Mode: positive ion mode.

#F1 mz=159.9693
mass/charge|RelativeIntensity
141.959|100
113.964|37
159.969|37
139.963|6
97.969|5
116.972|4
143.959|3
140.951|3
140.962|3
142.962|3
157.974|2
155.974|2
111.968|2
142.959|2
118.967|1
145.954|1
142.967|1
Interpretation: Reads as inorganic or metal-containing ion.

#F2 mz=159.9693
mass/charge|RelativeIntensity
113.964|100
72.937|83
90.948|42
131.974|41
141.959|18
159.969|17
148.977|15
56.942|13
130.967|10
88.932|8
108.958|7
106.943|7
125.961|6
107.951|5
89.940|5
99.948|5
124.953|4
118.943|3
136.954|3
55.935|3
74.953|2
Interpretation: Reads as inorganic or metal-containing ion.

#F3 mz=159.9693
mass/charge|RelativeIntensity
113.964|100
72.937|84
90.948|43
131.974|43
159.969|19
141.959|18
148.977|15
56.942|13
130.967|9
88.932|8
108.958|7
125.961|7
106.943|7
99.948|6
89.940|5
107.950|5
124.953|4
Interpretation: Reads as inorganic or metal-containing ion.

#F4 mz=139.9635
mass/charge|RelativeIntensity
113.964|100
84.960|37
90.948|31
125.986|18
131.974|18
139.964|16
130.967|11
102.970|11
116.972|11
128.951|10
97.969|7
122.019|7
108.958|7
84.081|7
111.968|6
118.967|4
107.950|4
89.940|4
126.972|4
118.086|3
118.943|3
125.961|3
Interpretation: Reads as inorganic or metal-containing ion.

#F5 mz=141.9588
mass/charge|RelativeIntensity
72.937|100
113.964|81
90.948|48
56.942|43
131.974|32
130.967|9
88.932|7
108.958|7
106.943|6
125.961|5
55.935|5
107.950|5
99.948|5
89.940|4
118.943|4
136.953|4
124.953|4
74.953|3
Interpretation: Reads as inorganic or metal-containing ion.

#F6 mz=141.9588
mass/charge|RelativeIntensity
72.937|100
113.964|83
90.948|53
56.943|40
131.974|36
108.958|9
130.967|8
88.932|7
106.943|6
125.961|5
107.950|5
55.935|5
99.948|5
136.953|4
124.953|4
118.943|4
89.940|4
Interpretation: Reads as inorganic or metal-containing ion.

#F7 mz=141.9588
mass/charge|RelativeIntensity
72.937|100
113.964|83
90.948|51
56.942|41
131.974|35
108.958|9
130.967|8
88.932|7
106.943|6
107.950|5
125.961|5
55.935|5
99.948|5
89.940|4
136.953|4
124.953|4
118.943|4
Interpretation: Reads as inorganic or metal-containing ion.

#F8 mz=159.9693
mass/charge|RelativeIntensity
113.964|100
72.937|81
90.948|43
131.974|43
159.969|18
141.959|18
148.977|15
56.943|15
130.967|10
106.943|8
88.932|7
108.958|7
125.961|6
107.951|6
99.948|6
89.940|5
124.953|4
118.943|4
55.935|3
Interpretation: Reads as inorganic or metal-containing ion.

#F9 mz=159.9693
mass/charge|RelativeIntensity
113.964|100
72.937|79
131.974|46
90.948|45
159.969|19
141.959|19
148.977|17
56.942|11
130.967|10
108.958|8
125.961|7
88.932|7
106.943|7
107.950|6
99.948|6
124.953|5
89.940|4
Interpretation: Reads as inorganic or metal-containing ion.

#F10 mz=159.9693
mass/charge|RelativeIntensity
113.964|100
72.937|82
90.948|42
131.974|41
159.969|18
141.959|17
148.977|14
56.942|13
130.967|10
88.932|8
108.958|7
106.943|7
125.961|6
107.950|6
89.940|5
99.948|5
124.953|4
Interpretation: Reads as inorganic or metal-containing ion.

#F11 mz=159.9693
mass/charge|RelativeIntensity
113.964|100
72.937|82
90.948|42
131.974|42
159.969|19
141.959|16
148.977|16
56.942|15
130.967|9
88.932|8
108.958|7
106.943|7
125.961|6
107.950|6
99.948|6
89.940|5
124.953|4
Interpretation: Reads as inorganic or metal-containing ion.

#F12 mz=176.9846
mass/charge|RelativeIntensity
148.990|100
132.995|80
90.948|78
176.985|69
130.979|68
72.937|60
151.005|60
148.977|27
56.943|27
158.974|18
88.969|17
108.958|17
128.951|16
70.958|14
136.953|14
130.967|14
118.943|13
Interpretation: Probably not a sample metabolite as such: iron adduct ion, FeC4H9O4+.

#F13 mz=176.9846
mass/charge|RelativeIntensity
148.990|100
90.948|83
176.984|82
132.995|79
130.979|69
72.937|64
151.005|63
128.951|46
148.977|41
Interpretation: Probably not a sample metabolite as such: iron adduct ion, FeC4H9O4+.

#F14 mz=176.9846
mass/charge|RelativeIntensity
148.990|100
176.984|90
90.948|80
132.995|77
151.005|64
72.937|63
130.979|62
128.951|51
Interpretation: Probably not a sample metabolite as such: iron adduct ion, FeC4H9O4+.

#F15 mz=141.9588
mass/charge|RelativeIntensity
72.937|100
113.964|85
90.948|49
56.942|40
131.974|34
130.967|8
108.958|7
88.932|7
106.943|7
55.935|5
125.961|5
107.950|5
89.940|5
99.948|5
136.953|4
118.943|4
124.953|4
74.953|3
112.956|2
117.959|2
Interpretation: Reads as inorganic or metal-containing ion.

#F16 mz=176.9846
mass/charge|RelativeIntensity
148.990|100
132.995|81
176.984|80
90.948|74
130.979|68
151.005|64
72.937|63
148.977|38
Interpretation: Probably not a sample metabolite as such: iron adduct ion, FeC4H9O4+.

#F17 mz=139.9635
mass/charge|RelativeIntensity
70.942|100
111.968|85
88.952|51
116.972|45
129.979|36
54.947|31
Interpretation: Reads as inorganic or metal-containing ion.

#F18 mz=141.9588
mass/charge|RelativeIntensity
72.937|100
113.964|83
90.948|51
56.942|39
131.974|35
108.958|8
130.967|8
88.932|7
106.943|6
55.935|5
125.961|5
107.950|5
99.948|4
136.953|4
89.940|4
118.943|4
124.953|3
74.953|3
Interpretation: Reads as inorganic or metal-containing ion.

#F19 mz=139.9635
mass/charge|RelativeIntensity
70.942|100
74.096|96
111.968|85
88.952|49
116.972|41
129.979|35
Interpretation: Reads as inorganic or metal-containing ion.

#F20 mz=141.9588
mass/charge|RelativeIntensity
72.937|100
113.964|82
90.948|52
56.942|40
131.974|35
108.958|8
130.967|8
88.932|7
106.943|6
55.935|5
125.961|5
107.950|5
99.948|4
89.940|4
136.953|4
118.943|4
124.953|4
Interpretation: Reads as inorganic or metal-containing ion.

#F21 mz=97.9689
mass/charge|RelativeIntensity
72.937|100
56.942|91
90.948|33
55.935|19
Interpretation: Reads as inorganic or metal-containing ion.

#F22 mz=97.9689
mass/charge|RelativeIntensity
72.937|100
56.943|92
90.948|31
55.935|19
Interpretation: Reads as inorganic or metal-containing ion.
